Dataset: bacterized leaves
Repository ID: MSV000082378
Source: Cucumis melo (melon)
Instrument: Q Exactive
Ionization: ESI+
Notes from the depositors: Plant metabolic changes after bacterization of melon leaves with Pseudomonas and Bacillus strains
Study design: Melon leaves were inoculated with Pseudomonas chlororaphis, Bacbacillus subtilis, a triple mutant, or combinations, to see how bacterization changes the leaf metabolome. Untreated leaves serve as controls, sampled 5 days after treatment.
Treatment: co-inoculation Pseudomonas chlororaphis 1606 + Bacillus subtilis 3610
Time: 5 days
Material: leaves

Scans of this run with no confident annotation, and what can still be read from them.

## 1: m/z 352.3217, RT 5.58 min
+++ (> 30 %):
81.0702 [C6H9+], 95.0857 [C7H11+], 109.1014 [C8H13+], 335.2947 [C22H39O2+]
++ (10–30 %):
83.0858 [C6H11+], 93.0701 [C7H9+], 97.1013 [C7H13+], 107.0857 [C8H11+], 121.1013 [C9H13+], 123.1170 [C9H15+], 135.1170 [C10H15+], 137.1326 [C10H17+], 317.2841 [C22H37O+], 352.3217 [C22H42NO2+ precursor]
+ (≤ 10 %):
79.0545 [C6H7+], 149.1328 [C11H17+], 161.1329 [C12H17+], 307.3001 [C21H39O+]
ID: A weak lead: FA 22:3, C22H38O2, [M+NH4]+.

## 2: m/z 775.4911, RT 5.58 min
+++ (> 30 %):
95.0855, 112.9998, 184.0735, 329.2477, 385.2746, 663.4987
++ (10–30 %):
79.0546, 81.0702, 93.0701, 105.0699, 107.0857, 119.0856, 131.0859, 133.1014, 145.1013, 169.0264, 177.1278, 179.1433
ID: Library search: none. No formula scored well. Fragments with one fitting formula: 145.1013 C11H13+, 133.1014 C10H13+, 131.0859 C10H11+, 119.0856 C9H11+, 107.0857 C8H11+, 105.0699 C8H9+, 95.0855 C7H11+, 93.0701 C7H9+, 81.0702 C6H9+, 79.0546 C6H7+.

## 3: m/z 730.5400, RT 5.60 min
+++ (> 30 %):
95.0857 [C7H11+], 184.0736 [C5H15NO4P+], 601.5199 [C39H69O4+]
++ (10–30 %):
79.0546 [C6H7+], 81.0702 [C6H9+], 85.1014 [C6H13+], 93.0700 [C7H9+], 109.1014 [C8H13+], 121.1011 [C9H13+], 169.0259 [C4H10O5P+], 573.4896 [C37H65O4+]
+ (≤ 10 %):
83.0858 [C6H11+], 91.0545 [C7H7+], 97.1015 [C7H13+], 105.0701 [C8H9+], 107.0856 [C8H11+], 119.0857 [C9H11+], 135.1169 [C10H15+]
ID: Ion C40H77NO8P+, likely [M+H]+ of C40H76NO8P; structure open. Likely class: Glycerophospholipids.
Structure candidates for C40H73O8P [M+NH4]+, most likely first: CCC=CCC=CCC=CCCCCCCCC(=O)OC(COC(=O)CCCCCCCCCCCCCCCCC)COP(=O)(O)OC (0.19); not listed (0.81)

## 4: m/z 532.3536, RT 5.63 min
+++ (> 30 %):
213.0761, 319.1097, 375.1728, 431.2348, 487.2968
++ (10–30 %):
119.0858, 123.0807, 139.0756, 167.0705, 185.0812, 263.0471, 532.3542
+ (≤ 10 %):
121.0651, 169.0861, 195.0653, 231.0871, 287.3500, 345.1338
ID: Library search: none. No formula scored well. Losses from the precursor: C2H7N to 487.2968. Fragments with one fitting formula: 123.0807 C8H11O+, 121.0651 C8H9O+, 119.0858 C9H11+.

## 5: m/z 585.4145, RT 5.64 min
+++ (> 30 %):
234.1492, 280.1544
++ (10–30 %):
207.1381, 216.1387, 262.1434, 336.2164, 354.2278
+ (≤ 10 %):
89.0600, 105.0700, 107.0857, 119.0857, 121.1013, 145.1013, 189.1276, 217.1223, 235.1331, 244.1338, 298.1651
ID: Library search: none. No formula scored well. Fragments with one fitting formula: 145.1013 C11H13+, 121.1013 C9H13+, 105.0700 C8H9+, 89.0600 C4H9O2+.

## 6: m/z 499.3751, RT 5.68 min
+++ (> 30 %):
236.1290 [C13H18NO3+], 254.1387 [C13H20NO4+]
++ (10–30 %):
190.1228 [C12H16NO+], 208.1338 [C12H18NO2+]
+ (≤ 10 %):
78.1075, 107.0852 [C8H11+], 142.8873, 147.1173 [C11H15+], 162.1285 [C11H16N+], 163.1125 [C11H15O+], 209.1191, 254.1141, 310.2010 [C17H28NO4+], 405.7533, 434.2580
ID: Tentative composition C27H51N2O6+.

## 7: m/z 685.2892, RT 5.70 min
+++ (> 30 %):
573.4899, 643.2774 [C35H39N4O8+], 685.2877 [C37H41N4O9+ precursor]
++ (10–30 %):
81.0702 [C6H9+], 93.0700 [C7H9+], 95.0856 [C7H11+], 109.1015 [C8H13+], 169.0262, 261.2204 [C16H27N3+•], 625.2684 [C35H37N4O7+]
+ (≤ 10 %):
79.0546 [C6H7+], 83.0857 [C6H11+], 85.1015 [C6H13+], 91.0545 [C7H7+], 107.0857 [C8H11+], 119.0858 [C9H11+], 121.1013 [C9H13+], 313.2737
ID: Ion C37H41N4O9+, likely [M+H]+ of C37H40N4O9; structure open. This scan alone may not settle the call.

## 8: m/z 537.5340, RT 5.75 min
+++ (> 30 %):
281.2950 [C18H37N2+], 282.2792 [C18H36NO+]
++ (10–30 %):
299.3059 [C18H39N2O+]
+ (≤ 10 %):
537.5358 [C34H69N2O2+ precursor]
ID: Likely N-[2-(hexadecanoylamino)ethyl]hexadecanamide, CCCCCCCCCCCCCCCC(=O)NCCNC(=O)CCCCCCCCCCCCCCC or a close isomer (C34H68N2O2, [M+H]+). Likely class: Fatty Acyls.
Structure candidates for C34H68N2O2 [M+H]+, most likely first: N-[2-(hexadecanoylamino)ethyl]hexadecanamide, CCCCCCCCCCCCCCCC(=O)NCCNC(=O)CCCCCCCCCCCCCCC (0.72); 2-hexyl-N-[2-(2-hexyldecanoylamino)ethyl]decanamide, CCCCCCCCC(CCCCCC)C(=O)NCCNC(=O)C(CCCCCC)CCCCCCCC (0.04); not listed (0.24)

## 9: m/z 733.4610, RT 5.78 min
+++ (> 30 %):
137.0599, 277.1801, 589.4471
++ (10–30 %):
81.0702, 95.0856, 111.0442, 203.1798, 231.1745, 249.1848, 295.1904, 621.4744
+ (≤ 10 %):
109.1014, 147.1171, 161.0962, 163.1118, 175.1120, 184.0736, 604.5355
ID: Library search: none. No formula scored well. Fragments with one fitting formula: 163.1118 C11H15O+, 147.1171 C11H15+, 111.0442 C6H7O2+, 109.1014 C8H13+, 95.0856 C7H11+, 81.0702 C6H9+.

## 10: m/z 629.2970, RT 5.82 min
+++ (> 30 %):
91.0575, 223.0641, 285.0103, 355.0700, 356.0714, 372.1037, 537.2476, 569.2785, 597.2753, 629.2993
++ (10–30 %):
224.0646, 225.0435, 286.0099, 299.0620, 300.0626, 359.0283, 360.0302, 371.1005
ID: Tentative composition C35H41N4O7+. This scan alone may not settle the call.

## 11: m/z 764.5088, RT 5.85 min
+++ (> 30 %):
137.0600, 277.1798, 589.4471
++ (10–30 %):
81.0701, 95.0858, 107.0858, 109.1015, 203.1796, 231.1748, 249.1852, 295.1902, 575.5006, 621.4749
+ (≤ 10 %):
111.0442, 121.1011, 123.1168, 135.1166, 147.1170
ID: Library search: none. No formula scored well. Fragments with one fitting formula: 147.1170 C11H15+, 135.1166 C10H15+, 123.1168 C9H15+, 121.1011 C9H13+, 111.0442 C6H7O2+, 109.1015 C8H13+, 107.0858 C8H11+, 95.0858 C7H11+, 81.0701 C6H9+.

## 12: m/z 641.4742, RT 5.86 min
+++ (> 30 %):
280.1543 [C15H22NO4+], 298.1646 [C15H24NO5+]
++ (10–30 %):
216.1390 [C14H18NO+], 234.1497 [C14H20NO2+], 235.1332 [C14H19O3+], 244.1332 [C15H18NO2+], 262.1441 [C15H20NO3+], 410.2910 [C23H40NO5+], 623.2838
+ (≤ 10 %):
189.1277 [C13H17O+], 190.1590, 207.1377 [C13H19O2+], 253.1452, 280.1236, 340.1756 [C17H26NO6+], 465.2302, 607.2911, 608.2968
ID: Tentative composition C35H65N2O8+.

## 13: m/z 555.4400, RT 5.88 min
+++ (> 30 %):
236.1285 [C13H18NO3+], 254.1390 [C13H20NO4+]
++ (10–30 %):
163.1123 [C11H15O+], 190.1229 [C12H16NO+], 208.1338 [C12H18NO2+]
+ (≤ 10 %):
107.0493, 162.1282 [C11H16N+], 181.1224 [C11H17O2+], 191.1071 [C12H15O2+], 209.1181 [C12H17O3+], 218.1182 [C13H16NO2+], 366.2654 [C21H36NO4+]
ID: Tentative composition C31H59N2O6+.

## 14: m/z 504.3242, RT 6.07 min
+++ (> 30 %):
319.1102 [C17H20O4P+], 375.1729 [C21H28O4P+], 431.2339 [C25H36O4P+]
++ (10–30 %):
263.0460 [C13H12O4P+], 487.2982 [C29H44O4P+]
+ (≤ 10 %):
104.8953, 141.9728, 189.9769, 298.6819, 334.1913, 340.2905
ID: Tentatively CC(C)(C)c1cc2c(c(C(C)(C)C)c1)OP(=O)(O)Oc1c(cc(C(C)(C)C)cc1C(C)(C)C)C2 (C29H43O4P, [M+NH4]+).
Structure candidates for C29H43O4P [M+NH4]+, most likely first: CC(C)(C)c1cc2c(c(C(C)(C)C)c1)OP(=O)(O)Oc1c(cc(C(C)(C)C)cc1C(C)(C)C)C2 (0.63); not listed (0.37)

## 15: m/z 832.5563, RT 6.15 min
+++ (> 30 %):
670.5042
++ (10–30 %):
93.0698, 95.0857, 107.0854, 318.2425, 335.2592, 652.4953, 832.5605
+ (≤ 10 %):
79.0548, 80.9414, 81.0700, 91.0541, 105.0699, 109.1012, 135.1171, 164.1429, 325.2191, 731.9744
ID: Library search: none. No formula scored well. Losses from the precursor: C6H10O5 to 670.5042. Fragments with one fitting formula: 135.1171 C10H15+, 109.1012 C8H13+, 107.0854 C8H11+, 105.0699 C8H9+, 95.0857 C7H11+, 93.0698 C7H9+, 91.0541 C7H7+, 81.0700 C6H9+, 79.0548 C6H7+.

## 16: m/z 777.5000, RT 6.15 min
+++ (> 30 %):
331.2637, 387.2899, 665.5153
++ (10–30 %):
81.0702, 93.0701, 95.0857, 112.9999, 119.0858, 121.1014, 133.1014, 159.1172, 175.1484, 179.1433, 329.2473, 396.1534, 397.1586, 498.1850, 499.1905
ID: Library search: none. No formula scored well. Fragments with one fitting formula: 159.1172 C12H15+, 133.1014 C10H13+, 121.1014 C9H13+, 119.0858 C9H11+, 95.0857 C7H11+, 93.0701 C7H9+, 81.0702 C6H9+.

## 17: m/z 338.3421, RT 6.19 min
+++ (> 30 %):
81.0701 [C6H9+], 83.0857 [C6H11+], 95.0857 [C7H11+], 97.1013 [C7H13+], 303.3046 [C22H39+], 321.3152 [C22H41O+], 338.3419 [C22H44NO+ precursor]
++ (10–30 %):
85.1014 [C6H13+], 93.0700 [C7H9+], 97.0648 [C6H9O+], 100.0759 [C5H10NO+], 107.0857 [C8H11+], 109.1013 [C8H13+], 111.1169 [C8H15+], 114.0915 [C6H12NO+], 121.1013 [C9H13+], 135.1169 [C10H15+], 149.1327 [C11H17+]
ID: Ion C22H44NO+, likely [M+H]+ of C22H43NO; structure open. Likely class: Fatty Acyls.

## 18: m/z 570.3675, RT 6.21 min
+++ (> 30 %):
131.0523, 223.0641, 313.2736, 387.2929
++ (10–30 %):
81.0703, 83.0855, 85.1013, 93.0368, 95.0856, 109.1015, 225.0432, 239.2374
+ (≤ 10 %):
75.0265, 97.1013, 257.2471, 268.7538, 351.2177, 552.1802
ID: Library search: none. No formula scored well. Fragments with one fitting formula: 109.1015 C8H13+, 95.0856 C7H11+, 85.1013 C6H13+, 83.0855 C6H11+, 81.0703 C6H9+.

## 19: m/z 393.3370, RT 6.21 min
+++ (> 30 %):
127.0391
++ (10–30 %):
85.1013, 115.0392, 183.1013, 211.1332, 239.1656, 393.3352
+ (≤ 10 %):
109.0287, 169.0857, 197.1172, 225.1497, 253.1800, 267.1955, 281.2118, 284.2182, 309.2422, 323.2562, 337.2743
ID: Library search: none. No formula scored well. Fragments with one fitting formula: 127.0391 C6H7O3+, 115.0392 C5H7O3+, 109.0287 C6H5O2+, 85.1013 C6H13+.

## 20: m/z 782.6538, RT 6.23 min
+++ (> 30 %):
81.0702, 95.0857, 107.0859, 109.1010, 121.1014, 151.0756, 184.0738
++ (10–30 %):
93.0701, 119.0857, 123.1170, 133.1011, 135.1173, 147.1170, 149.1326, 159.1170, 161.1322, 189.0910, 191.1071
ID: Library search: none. No formula scored well. Fragments with one fitting formula: 161.1322 C12H17+, 159.1170 C12H15+, 149.1326 C11H17+, 147.1170 C11H15+, 135.1173 C10H15+, 133.1011 C10H13+, 123.1170 C9H15+, 121.1014 C9H13+, 119.0857 C9H11+, 109.1010 C8H13+, 107.0859 C8H11+, 95.0857 C7H11+, 93.0701 C7H9+, 81.0702 C6H9+.

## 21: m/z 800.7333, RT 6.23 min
+++ (> 30 %):
81.0702 [C6H9+], 93.0700 [C7H9+], 95.0858 [C7H11+], 107.0855 [C8H11+], 109.1014 [C8H13+], 119.0857 [C9H11+], 121.1012 [C9H13+], 147.1173 [C11H15+], 149.1329 [C11H17+], 161.1329 [C12H17+]
++ (10–30 %):
91.0541 [C7H7+], 105.0705 [C8H9+], 123.1169 [C9H15+], 133.1015 [C10H13+], 135.1170 [C10H15+], 159.1174 [C12H15+], 163.1480 [C12H19+], 173.1328 [C13H17+]
ID: Tentative composition C55H94NO2+.

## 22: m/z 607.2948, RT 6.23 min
+++ (> 30 %):
547.2712 [C34H35N4O3+], 607.2925 [C36H39N4O5+ precursor]
++ (10–30 %):
137.0601 [C8H9O2+], 277.1800 [C17H25O3+]
+ (≤ 10 %):
81.0701 [C6H9+], 95.0858 [C7H11+], 111.0444 [C6H7O2+], 163.1131, 203.1807 [C15H23+], 295.1893, 313.2747, 334.3184, 459.2162 [C29H31O5+], 460.2247 [C27H30N3O4+], 461.2336, 495.4081, 547.3531, 589.4480
ID: Tentative composition C36H39N4O5+.
Structure candidates for C36H38N4O5 [M+H]+, most likely first: C=CC1=C(C)c2cc3nc(c4c5[nH]c(cc6[nH]c(cc1n2)c(C)c6CC)c(C)c5C(=O)OC(=O)C4)C(CCCOC(C)=O)C3C (0.11); CCC1=C(C)C2=NC1=CC1=NC3=C(CC(=O)C3=C1C)C1=NC(=CC3=NC(=C2)C(C(C)OC(C)=O)=C3C)C(C)C1CCC(=O)OC (in silico) (0.05); C=Cc1c(C)c2cc3nc(c4c5[nH]c(cc6nc(cc1[nH]2)C(C)=C6CC)c(C)c5=C(O)C4C(=O)OC)C(CCC(=O)OC)C=3C (0.05); not listed (0.79)

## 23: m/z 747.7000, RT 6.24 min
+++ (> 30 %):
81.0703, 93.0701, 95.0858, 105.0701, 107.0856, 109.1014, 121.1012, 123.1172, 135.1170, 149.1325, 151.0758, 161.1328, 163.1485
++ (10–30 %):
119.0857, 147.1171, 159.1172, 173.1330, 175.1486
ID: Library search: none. Ranked ion formulas (unconfirmed): C52H91O2+ (score 0.49, explains 100%); C47H91N2O4+ (score 0.31, explains 100%). Fragments with one fitting formula: 173.1330 C13H17+, 163.1485 C12H19+, 161.1328 C12H17+, 159.1172 C12H15+, 149.1325 C11H17+, 147.1171 C11H15+, 135.1170 C10H15+, 123.1172 C9H15+, 121.1012 C9H13+, 119.0857 C9H11+, 109.1014 C8H13+, 107.0856 C8H11+, 105.0701 C8H9+, 95.0858 C7H11+, 93.0701 C7H9+, 81.0703 C6H9+.

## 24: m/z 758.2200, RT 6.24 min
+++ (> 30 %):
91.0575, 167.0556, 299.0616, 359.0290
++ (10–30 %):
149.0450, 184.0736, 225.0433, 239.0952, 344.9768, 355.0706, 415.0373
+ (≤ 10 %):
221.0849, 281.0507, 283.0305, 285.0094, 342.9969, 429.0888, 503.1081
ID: Reads as siloxane background ion.

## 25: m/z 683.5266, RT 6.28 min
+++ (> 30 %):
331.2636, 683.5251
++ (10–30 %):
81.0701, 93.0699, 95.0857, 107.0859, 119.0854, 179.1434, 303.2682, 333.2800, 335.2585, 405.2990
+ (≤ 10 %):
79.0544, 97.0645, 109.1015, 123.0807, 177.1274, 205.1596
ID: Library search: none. Ranked ion formulas (unconfirmed): C43H71O6+ (score 0.76, explains 100%). The first would be C43H70O6 as [M+H]+. Under C43H71O6+: peaks explained: 405.2990 C25H41O4+, 335.2585 C21H35O3+, 333.2800 C22H37O2+, 331.2636 C22H35O2+, 303.2682 C21H35O+, 205.1596 C14H21O+, 179.1434 C12H19O+, 177.1274 C12H17O+, 123.0807 C8H11O+, 119.0854 C9H11+, 109.1015 C8H13+, 107.0859 C8H11+, 95.0857 C7H11+, 93.0699 C7H9+, 81.0701 C6H9+, 79.0544 C6H7+.
